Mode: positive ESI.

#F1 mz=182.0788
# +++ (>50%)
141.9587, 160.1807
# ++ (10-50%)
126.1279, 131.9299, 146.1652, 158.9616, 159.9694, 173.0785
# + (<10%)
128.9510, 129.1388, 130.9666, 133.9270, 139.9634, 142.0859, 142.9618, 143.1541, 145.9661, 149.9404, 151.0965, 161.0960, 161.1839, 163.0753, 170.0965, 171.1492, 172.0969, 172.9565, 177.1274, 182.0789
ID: Unassigned.
